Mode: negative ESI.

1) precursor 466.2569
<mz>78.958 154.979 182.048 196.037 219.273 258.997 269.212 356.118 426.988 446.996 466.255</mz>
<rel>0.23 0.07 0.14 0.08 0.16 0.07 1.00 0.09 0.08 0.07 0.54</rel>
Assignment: Ion formula probably C21H41NO8P-. Likely class: Glycerophospholipids. This scan alone may not settle the call. The spectrum may be mixed. Retention time: 7.4 min. Energy setting: 40.
Fragment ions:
- m/z 78.958 O3P-
- m/z 196.037 C5H11NO5P-
- m/z 269.212 C16H29O3-
- m/z 466.255 precursor

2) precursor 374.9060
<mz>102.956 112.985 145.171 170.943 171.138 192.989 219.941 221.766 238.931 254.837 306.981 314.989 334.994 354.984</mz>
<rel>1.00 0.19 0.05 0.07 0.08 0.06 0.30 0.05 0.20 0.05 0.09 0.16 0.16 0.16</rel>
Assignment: Reads as inorganic or metal-containing ion. This scan alone may not settle the call. Retention time: 7.4 min. Energy setting: 40.

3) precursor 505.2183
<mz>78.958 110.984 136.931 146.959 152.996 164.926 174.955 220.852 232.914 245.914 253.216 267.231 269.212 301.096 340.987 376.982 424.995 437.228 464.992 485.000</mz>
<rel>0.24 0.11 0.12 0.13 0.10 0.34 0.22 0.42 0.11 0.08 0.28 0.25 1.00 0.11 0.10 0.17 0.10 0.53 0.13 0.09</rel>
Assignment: Ion formula probably C21H39NaO10P-. This ion alone may not settle the call. The spectrum may be mixed. Retention time: 7.4 min. Energy setting: 40.
Fragment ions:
- m/z 78.958 O3P-
- m/z 253.216 C16H29O2-
- m/z 269.212 C16H29O3-

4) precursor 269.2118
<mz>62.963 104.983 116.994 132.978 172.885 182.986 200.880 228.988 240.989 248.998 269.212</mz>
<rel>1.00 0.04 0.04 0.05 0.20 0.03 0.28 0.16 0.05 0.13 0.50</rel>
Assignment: Ion formula probably C16H29O3-. The call may need more than this one scan. Some main peaks are unassigned, so the spectrum may be mixed. The spectrum may be mixed. Retention time: 7.4 min. Energy setting: 40.

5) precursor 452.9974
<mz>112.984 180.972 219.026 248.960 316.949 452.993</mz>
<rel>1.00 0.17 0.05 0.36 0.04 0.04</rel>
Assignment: Reads as inorganic or metal-containing ion. The spectrum may be mixed. Retention time: 7.4 min. Energy setting: 40.

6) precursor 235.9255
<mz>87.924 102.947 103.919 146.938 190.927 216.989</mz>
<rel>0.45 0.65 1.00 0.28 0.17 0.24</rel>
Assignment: Reads as inorganic or metal-containing ion. Retention time: 7.4 min. Energy setting: 40.

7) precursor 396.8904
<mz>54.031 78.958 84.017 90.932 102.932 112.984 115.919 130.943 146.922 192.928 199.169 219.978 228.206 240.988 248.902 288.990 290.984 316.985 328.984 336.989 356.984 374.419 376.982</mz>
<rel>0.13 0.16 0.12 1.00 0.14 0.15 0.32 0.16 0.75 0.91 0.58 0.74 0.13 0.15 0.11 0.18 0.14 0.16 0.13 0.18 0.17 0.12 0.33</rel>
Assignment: Reads as inorganic or metal-containing ion. The spectrum may be mixed. Retention time: 7.4 min. Energy setting: 40.

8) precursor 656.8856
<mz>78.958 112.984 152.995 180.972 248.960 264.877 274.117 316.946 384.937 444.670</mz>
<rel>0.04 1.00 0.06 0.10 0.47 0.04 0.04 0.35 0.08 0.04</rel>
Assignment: Reads as inorganic or metal-containing ion. Retention time: 7.4 min. Energy setting: 40.

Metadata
Sample origin: Edwardsiella tarda
MS platform: Agilent 6470A
Preparation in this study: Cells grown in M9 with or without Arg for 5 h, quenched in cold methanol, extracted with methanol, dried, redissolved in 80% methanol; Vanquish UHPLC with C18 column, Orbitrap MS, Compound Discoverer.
Material: Bacterial cells
Strain: ATCC 15947
Medium: M9 minimal medium
Treatment: exogenous L-arginine
Time: 5 h
Data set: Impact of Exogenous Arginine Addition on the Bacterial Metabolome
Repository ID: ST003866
